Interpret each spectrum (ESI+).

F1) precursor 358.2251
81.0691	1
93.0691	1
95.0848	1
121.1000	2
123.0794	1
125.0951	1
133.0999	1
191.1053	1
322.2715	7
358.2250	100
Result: Low-mass fragments fit 133.0999 C10H13+, 125.0951 C8H13O+, 123.0794 C8H11O+, 121.1000 C9H13+, 95.0848 C7H11+, 93.0691 C7H9+, 81.0691 C6H9+. No confident formula. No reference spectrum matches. Retention time: 1.0 min. Collision energy 27.

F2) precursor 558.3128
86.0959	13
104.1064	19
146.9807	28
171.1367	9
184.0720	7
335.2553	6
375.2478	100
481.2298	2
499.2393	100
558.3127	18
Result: Low-mass fragments fit 171.1367 C10H19O2+, 104.1064 C5H14NO+, 86.0959 C5H12N+. Possible markers: 104.1064 (choline). No confident formula. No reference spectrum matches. Retention time: 1.0 min. Collision energy 27.

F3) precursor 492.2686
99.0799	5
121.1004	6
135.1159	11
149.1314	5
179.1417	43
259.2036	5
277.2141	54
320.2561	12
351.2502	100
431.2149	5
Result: Low-mass fragments fit 135.1159 C10H15+, 121.1004 C9H13+. No confident formula. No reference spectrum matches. Retention time: 1.0 min. Collision energy 27.

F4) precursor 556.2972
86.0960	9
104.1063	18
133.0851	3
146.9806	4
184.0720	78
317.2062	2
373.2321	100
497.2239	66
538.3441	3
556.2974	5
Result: Low-mass fragments fit 104.1063 C5H14NO+, 86.0960 C5H12N+. Possible markers: 104.1063 (choline). No confident formula. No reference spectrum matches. Retention time: 1.0 min. Collision energy 27.

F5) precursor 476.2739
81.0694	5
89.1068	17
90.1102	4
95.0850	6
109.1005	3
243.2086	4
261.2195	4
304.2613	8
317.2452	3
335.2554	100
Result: Low-mass fragments fit 95.0850 C7H11+, 89.1068 C4H13N2+. No confident formula. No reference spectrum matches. Retention time: 1.0 min. Collision energy 27.

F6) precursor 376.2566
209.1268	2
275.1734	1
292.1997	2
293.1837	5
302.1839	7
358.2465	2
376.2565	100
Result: Formula candidates: C19H35N3NaO3+ 0.08. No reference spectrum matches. Retention time: 1.0 min. Collision energy 27.

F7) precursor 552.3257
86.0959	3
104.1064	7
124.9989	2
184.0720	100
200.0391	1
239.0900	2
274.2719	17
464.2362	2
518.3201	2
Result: Low-mass fragments fit 104.1064 C5H14NO+. Formula candidates: C24H52NNaO9P+ 0.12. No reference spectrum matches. Retention time: 1.0 min. Collision energy 27.

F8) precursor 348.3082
88.0753	2
102.0907	3 "C5H12NO+"
109.1006	3 "C8H13+"
155.1055	6 "C9H15O2+"
173.1160	5 "C9H17O3+"
195.1365	2
256.2615	64 "C16H34NO+"
277.2145	3
330.2973	3 "C19H40NO3+"
348.3081	100 "C19H42NO4+ precursor"
Result: Ion formula probably C19H42NO4+. Retention time: 1.1 min. Collision energy 27.

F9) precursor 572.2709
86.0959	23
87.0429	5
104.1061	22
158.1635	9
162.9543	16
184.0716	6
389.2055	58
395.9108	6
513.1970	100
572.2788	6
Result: Low-mass fragments fit 104.1061 C5H14NO+, 86.0959 C5H12N+. Possible markers: 104.1061 (choline). No confident formula. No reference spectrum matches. Retention time: 1.1 min. Collision energy 27.

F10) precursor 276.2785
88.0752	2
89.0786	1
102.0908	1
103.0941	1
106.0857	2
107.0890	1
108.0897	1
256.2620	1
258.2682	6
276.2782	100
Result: No confident formula. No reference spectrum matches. Retention time: 1.1 min. Collision energy 27.

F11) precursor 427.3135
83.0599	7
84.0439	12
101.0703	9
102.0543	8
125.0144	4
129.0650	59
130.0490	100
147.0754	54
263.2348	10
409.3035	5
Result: Low-mass fragments fit 147.0754 C5H11N2O3+, 130.0490 C5H8NO3+, 129.0650 C5H9N2O2+, 102.0543 C4H8NO2+, 101.0703 C4H9N2O+, 84.0439 C4H6NO+, 83.0599 C4H7N2+. No confident formula. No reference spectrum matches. Retention time: 1.1 min. Collision energy 27.

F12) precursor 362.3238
149.1316	1
155.1055	3 "C9H15O2+"
173.1160	3 "C9H17O3+"
187.1317	1 "C10H19O3+"
195.1363	1
256.2616	32 "C16H34NO+"
277.2143	2
300.2874	22 "C18H38NO2+"
344.3132	4 "C20H42NO3+"
362.3237	100 "C20H44NO4+ precursor"
Result: Ion formula probably C20H44NO4+. Retention time: 1.1 min. Collision energy 27.

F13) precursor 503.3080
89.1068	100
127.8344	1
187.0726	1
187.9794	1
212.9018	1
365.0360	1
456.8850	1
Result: Low-mass fragments fit 89.1068 C4H13N2+. Formula candidates: C23H43N4O8+ 0.12. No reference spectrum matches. Retention time: 1.1 min. Collision energy 27.

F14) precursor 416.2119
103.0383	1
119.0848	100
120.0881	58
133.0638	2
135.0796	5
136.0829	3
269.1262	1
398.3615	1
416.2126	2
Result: Low-mass fragments fit 119.0848 C9H11+. Formula candidates: C19H35N3O3PS+ 0.18. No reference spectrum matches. Retention time: 1.1 min. Collision energy 27.

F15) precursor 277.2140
81.0694	31 "C6H9+"
88.0752	30
93.0693	52 "C7H9+"
95.0850	32 "C7H11+"
107.0847	48 "C8H11+"
121.1004	45 "C9H13+"
135.1160	57 "C10H15+"
149.1314	31 "C11H17+"
259.2711	100
277.2144	64 "C18H29O2+ precursor"
Result: Ion formula probably C18H29O2+. Retention time: 1.1 min. Collision energy 27.

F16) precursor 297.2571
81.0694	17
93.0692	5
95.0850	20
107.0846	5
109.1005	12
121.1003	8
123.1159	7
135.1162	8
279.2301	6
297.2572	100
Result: Low-mass fragments fit 135.1162 C10H15+, 123.1159 C9H15+, 121.1003 C9H13+, 109.1005 C8H13+, 107.0846 C8H11+, 95.0850 C7H11+, 93.0692 C7H9+, 81.0694 C6H9+. No confident formula. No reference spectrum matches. Retention time: 1.1 min. Collision energy 27.

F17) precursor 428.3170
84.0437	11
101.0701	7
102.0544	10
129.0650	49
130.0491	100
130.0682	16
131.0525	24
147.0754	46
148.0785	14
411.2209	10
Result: Low-mass fragments fit 147.0754 C5H11N2O3+, 130.0491 C5H8NO3+, 129.0650 C5H9N2O2+, 102.0544 C4H8NO2+, 101.0701 C4H9N2O+, 84.0437 C4H6NO+. No confident formula. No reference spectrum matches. Retention time: 1.1 min. Collision energy 27.

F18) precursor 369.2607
81.0692	16 "C6H9+"
95.0848	22 "C7H11+"
105.0691	18 "C8H9+"
107.0846	15 "C8H11+"
109.1004	16 "C8H13+"
119.0846	14 "C9H11+"
121.1001	15 "C9H13+"
125.0951	15 "C8H13O+"
277.2144	61 "C18H29O2+"
369.2592	100 "C21H37O5+ precursor"
Result: Ion formula probably C21H37O5+. Retention time: 1.1 min. Collision energy 27.

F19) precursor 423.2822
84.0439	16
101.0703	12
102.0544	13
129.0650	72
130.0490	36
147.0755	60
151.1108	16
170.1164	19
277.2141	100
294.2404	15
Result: Low-mass fragments fit 170.1164 C9H16NO2+, 151.1108 C10H15O+, 147.0755 C5H11N2O3+, 130.0490 C5H8NO3+, 129.0650 C5H9N2O2+, 102.0544 C4H8NO2+, 101.0703 C4H9N2O+, 84.0439 C4H6NO+. Possible markers: 84.0439 (glutamate or glutamine fragment). No confident formula. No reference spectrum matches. The spectrum may be mixed. Retention time: 1.2 min. Collision energy 27.

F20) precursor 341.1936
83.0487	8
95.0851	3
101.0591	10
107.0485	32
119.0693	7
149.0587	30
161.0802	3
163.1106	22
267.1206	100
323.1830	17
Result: Ion formula probably C16H30NaO6+. The call may need more than this one scan. Retention time: 1.2 min. Collision energy 27.

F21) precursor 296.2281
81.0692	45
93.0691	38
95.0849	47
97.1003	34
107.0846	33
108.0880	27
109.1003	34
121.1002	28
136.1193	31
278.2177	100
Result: Low-mass fragments fit 97.1003 C7H13+, 95.0849 C7H11+, 93.0691 C7H9+, 81.0692 C6H9+. No confident formula. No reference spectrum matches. The spectrum may be mixed. Retention time: 1.2 min. Collision energy 27.

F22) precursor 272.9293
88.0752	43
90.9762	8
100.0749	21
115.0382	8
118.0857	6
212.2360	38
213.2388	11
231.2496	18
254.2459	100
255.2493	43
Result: No confident formula. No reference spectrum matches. Retention time: 1.2 min. Collision energy 27.

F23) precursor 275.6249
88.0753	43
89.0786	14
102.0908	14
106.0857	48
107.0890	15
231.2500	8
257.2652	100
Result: No confident formula. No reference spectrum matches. The spectrum may be mixed. Retention time: 1.2 min. Collision energy 27.

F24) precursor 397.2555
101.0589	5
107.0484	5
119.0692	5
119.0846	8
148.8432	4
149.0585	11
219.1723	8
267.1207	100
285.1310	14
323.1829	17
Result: Low-mass fragments fit 119.0846 C9H11+, 119.0692 C5H11O3+, 107.0484 C7H7O+, 101.0589 C5H9O2+. No confident formula. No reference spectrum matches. Retention time: 1.2 min. Collision energy 27.

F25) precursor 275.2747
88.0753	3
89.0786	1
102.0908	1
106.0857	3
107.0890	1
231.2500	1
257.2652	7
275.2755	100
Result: No confident formula. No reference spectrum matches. Retention time: 1.2 min. Collision energy 27.

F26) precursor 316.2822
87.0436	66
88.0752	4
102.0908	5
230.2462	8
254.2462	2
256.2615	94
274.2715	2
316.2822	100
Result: Low-mass fragments fit 102.0908 C5H12NO+, 87.0436 C4H7O2+. No confident formula. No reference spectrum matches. Retention time: 1.2 min. Collision energy 27.

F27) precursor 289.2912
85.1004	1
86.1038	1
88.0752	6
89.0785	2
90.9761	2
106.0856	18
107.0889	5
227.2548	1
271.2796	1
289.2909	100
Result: Low-mass fragments fit 88.0752 C4H10NO+, 85.1004 C6H13+. No confident formula. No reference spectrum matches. Retention time: 1.2 min. Collision energy 27.

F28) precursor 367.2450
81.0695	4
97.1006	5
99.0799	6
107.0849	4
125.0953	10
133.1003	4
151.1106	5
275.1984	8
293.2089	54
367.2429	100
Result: Low-mass fragments fit 151.1106 C10H15O+, 133.1003 C10H13+, 125.0953 C8H13O+, 107.0849 C8H11+, 99.0799 C6H11O+, 97.1006 C7H13+, 81.0695 C6H9+. Formula candidates: C19H36NaO5+ 0.10. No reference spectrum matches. Retention time: 1.2 min. Collision energy 27.

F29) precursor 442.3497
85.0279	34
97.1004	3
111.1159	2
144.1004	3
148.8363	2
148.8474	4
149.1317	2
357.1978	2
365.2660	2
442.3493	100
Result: Low-mass fragments fit 149.1317 C11H17+, 111.1159 C8H15+, 97.1004 C7H13+, 85.0279 C4H5O2+. No confident formula. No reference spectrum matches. Retention time: 1.2 min. Collision energy 27.

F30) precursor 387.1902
83.0487	6 "C5H7O+"
101.0591	4
105.0693	16 "C8H9+"
175.0142	29
181.0248	1
227.0450	3
231.0764	10
275.0659	16
331.1280	100 "C17H19N2O5+"
387.1900	5 "C21H27N2O5+ precursor"
Result: Ion formula probably C21H27N2O5+. This scan alone may not settle the call. Retention time: 1.2 min. Collision energy 27.

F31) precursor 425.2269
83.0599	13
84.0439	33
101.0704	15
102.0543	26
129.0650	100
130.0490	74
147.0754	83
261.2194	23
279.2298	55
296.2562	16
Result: Low-mass fragments fit 147.0754 C5H11N2O3+, 130.0490 C5H8NO3+, 129.0650 C5H9N2O2+, 102.0543 C4H8NO2+, 101.0704 C4H9N2O+, 84.0439 C4H6NO+, 83.0599 C4H7N2+. Possible markers: 84.0439 (glutamate or glutamine fragment). Formula candidates: C21H33N2O7+ 0.15. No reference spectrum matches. The spectrum may be mixed. Retention time: 1.2 min. Collision energy 27.

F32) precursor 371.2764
81.0694	66 "C6H9+"
95.0849	100 "C7H11+"
109.1005	79 "C8H13+"
121.1001	57 "C9H13+"
123.1159	33 "C9H15+"
135.1157	37 "C10H15+"
261.2194	33 "C18H29O+"
279.2297	55 "C18H31O2+"
353.3224	38
371.2757	40 "C21H39O5+ precursor"
Result: Ion formula probably C21H39O5+. Retention time: 1.2 min. Collision energy 27.

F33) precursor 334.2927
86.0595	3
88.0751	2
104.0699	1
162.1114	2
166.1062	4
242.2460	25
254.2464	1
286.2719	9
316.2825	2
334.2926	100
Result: Low-mass fragments fit 162.1114 C7H16NO3+, 88.0751 C4H10NO+, 86.0595 C4H8NO+. No confident formula. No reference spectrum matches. Retention time: 1.2 min. Collision energy 27.

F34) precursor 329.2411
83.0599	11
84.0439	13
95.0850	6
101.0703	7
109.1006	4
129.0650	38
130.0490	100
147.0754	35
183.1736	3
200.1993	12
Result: Low-mass fragments fit 147.0754 C5H11N2O3+, 130.0490 C5H8NO3+, 129.0650 C5H9N2O2+, 101.0703 C4H9N2O+, 95.0850 C7H11+, 84.0439 C4H6NO+, 83.0599 C4H7N2+. No confident formula. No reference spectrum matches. Retention time: 1.2 min. Collision energy 27.

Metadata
Sample origin: Helicoverpa armigera
Mass spectrometer: Thermo Fusion Tribrid Orbitrap
Study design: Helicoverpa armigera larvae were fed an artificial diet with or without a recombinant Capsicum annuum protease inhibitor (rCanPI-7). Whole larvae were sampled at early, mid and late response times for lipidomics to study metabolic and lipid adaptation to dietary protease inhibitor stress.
Sample metadata: method: positive mode; medium: artificial diet; material: whole larvae; treatment: artificial diet (control); time: early response (0.5-6 h)
Title: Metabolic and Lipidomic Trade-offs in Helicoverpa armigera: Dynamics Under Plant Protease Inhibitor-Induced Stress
